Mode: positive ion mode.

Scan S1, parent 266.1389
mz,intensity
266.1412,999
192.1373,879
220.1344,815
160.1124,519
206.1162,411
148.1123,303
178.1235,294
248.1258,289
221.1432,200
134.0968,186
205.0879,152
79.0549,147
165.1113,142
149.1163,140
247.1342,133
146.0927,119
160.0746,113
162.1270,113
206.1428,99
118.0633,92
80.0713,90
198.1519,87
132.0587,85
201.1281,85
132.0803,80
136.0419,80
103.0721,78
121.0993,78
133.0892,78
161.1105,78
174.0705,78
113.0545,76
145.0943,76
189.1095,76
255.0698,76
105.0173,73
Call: Losses from the precursor: CH2O2 to 220.1344, C2H2O3 to 192.1373, C5H8O4 to 134.0968. Small ions: 160.1124 C11H14N+, 148.1123 C10H14N+, 146.0927 C5H12N3O2+, 134.0968 C9H12N+, 79.0549 C6H7+. Observed at 3.2 min.

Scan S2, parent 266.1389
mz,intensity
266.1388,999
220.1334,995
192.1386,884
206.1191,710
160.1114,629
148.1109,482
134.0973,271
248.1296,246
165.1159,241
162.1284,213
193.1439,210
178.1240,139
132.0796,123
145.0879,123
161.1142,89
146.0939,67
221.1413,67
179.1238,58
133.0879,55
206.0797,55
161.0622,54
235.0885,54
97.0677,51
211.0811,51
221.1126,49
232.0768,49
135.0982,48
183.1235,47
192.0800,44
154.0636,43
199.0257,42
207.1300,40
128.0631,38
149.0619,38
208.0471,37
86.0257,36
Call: The ion is C14H20NO4+. A better scan would help confirm this. Observed at 3.3 min.
Peaks:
  266.1388 = precursor
  220.1334 = C13H18NO2+ (CH2O2 lost)
  192.1386 = C12H18NO+ (C2H2O3 lost)
  165.1159 = C10H15NO+•
  162.1284 = C11H16N+
  160.1114 = C11H14N+
  145.0879 = C10H11N+•
  134.0973 = C9H12N+

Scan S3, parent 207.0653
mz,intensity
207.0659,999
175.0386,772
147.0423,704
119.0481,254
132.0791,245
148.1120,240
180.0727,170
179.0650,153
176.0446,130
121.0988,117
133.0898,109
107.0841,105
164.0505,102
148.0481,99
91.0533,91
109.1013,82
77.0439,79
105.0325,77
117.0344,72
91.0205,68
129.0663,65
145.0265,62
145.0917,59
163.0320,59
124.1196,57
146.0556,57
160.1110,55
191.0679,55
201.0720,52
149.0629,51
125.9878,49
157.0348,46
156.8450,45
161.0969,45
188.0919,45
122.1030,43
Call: The ion is C11H11O4+. May be an in-source fragment. Observed at 3.3 min.

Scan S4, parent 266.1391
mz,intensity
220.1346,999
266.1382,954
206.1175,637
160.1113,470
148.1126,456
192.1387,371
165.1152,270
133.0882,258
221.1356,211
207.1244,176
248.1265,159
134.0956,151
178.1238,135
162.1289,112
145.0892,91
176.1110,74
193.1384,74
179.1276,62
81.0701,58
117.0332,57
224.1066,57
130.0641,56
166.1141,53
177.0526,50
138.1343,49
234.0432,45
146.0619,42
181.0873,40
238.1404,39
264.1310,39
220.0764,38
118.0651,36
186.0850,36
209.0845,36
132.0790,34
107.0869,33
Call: The ion is C14H20NO4+. A better scan would help confirm this. Observed at 3.3 min.
Peaks:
  266.1382 = precursor
  206.1175 = C12H16NO2+ (C2H4O2 lost)
  192.1387 = C12H18NO+ (C2H2O3 lost)
  165.1152 = C10H15NO+•
  160.1113 = C11H14N+
  148.1126 = C10H14N+
  117.0332 = C8H5O+
  81.0701 = C6H9+

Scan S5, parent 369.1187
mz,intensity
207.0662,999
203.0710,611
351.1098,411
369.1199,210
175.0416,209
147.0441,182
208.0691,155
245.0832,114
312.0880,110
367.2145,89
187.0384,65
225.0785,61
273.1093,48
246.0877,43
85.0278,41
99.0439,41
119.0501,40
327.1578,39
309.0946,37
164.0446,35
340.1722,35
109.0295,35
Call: Likely formula C17H22O10 ([M+H-H2O]+, ion C17H21O9+). A better scan would help confirm this. Observed at 3.3 min.
Peaks:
  369.1199 = precursor
  207.0662 = C11H11O4+
  203.0710 = C12H11O3+
  187.0384 = C11H7O3+
  147.0441 = C9H7O2+
  119.0501 = C8H7O+
  99.0439 = C5H7O2+
  85.0278 = C4H5O2+

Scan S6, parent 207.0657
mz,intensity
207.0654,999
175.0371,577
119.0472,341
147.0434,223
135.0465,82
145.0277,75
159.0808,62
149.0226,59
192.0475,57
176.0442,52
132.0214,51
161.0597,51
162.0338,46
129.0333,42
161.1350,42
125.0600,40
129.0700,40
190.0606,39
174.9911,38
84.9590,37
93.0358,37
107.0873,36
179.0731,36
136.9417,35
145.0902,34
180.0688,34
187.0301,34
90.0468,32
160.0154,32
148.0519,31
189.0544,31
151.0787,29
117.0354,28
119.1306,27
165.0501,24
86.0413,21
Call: The ion is C11H11O4+. May be an in-source fragment. Observed at 3.3 min.

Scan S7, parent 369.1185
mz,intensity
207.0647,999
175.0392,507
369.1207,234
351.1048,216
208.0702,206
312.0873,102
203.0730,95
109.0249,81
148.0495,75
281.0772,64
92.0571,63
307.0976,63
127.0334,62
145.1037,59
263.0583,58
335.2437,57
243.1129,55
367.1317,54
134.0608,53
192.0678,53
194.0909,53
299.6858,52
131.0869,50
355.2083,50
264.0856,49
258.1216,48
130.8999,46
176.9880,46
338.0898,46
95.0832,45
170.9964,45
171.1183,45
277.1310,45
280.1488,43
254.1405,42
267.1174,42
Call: Likely formula C17H20O9 ([M+H]+, ion C17H21O9+). Observed at 3.3 min.
Peaks:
  369.1207 = precursor
  207.0647 = C11H11O4+
  175.0392 = C10H7O3+

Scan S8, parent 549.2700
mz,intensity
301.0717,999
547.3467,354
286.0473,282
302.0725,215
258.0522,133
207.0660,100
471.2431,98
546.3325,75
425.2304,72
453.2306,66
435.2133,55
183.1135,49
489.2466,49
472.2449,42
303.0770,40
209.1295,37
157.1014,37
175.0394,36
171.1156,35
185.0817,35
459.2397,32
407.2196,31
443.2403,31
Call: Best ion formula, uncertain: C29H41O10+. Observed at 3.3 min.
Peaks:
  301.0717 = C16H13O6+
  286.0473 = C15H10O6+•
  258.0522 = C14H10O5+•
  207.0660 = C11H11O4+

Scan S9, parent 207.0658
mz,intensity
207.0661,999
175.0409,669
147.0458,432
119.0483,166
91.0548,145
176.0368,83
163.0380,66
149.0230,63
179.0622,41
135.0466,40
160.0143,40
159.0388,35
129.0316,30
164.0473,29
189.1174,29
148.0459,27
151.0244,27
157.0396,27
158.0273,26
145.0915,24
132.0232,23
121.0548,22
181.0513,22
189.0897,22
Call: The ion is C11H11O4+. A better scan would help confirm this. Observed at 3.3 min.

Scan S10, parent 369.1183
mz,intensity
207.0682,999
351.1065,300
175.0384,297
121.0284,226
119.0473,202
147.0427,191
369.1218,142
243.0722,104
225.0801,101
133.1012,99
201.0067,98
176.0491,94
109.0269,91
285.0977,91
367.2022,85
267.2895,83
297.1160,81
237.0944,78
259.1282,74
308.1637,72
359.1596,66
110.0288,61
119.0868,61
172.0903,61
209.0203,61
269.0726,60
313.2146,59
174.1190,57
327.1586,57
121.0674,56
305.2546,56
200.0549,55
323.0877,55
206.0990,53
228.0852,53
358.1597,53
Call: Likely formula C17H20O9 ([M+H]+, ion C17H21O9+). Observed at 3.3 min.

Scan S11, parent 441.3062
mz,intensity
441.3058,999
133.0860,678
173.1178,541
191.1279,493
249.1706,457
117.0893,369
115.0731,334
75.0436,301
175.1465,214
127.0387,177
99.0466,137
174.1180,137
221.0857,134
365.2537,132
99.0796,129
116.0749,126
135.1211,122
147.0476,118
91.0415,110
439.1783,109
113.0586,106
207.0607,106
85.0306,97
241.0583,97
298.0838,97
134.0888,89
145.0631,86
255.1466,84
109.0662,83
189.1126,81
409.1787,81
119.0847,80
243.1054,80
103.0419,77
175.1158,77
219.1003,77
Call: Likely formula C21H44O9 ([M+H]+, ion C21H45O9+). Observed at 3.3 min.

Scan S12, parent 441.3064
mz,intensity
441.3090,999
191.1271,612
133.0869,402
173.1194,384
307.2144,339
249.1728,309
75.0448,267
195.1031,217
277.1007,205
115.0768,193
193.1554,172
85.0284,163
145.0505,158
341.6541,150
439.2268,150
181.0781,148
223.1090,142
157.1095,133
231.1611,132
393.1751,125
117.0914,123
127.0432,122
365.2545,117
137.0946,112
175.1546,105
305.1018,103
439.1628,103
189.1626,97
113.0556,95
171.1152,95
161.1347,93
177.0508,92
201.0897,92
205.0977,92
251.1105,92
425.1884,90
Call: Small ions: 117.0914 C6H13O2+, 85.0284 C4H5O2+. Observed at 3.4 min.

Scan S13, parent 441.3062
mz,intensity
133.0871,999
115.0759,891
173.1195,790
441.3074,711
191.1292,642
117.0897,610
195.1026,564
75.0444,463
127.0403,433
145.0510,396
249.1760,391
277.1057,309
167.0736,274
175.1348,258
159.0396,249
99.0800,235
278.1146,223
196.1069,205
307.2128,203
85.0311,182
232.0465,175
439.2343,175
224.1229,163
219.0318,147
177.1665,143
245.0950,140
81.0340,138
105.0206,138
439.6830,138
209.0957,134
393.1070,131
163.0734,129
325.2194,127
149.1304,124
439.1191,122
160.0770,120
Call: Best ion formula, uncertain: C21H45O9+. Observed at 3.4 min.

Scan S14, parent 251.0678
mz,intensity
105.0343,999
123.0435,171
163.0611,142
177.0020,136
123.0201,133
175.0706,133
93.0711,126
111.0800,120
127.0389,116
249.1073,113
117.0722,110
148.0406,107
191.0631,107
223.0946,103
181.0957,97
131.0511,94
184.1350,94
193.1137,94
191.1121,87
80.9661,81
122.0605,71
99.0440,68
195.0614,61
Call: Small ions: 127.0389 C6H7O3+, 122.0605 C7H8NO+, 99.0440 C5H7O2+. Observed at 3.4 min.

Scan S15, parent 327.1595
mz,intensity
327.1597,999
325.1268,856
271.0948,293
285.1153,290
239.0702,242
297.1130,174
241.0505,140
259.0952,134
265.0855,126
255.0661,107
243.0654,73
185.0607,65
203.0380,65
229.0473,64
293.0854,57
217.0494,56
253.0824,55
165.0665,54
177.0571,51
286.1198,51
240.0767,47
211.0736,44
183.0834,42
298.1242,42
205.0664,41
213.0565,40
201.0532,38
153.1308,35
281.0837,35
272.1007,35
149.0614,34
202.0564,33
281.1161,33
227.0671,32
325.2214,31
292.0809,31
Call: The ion is C20H23O4+. A better scan would help confirm this. Observed at 3.5 min.

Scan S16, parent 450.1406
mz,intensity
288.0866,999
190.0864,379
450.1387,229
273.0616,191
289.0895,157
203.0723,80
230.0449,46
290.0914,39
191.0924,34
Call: Likely formula C21H23NO10 ([M+H]+, ion C21H24NO10+). Observed at 3.5 min.
Peaks:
  450.1387 = precursor
  288.0866 = C15H14NO5+
  273.0616 = C11H13O8+
  230.0449 = C12H8NO4+
  190.0864 = C11H12NO2+

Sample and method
Organism or sample type: Citrus sinensis
Acquired on: maXis 4G
Preparation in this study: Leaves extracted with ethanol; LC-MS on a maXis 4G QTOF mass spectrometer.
Extract: ethanol
Material: leaf
Method: maXis 4G LC-MS
Data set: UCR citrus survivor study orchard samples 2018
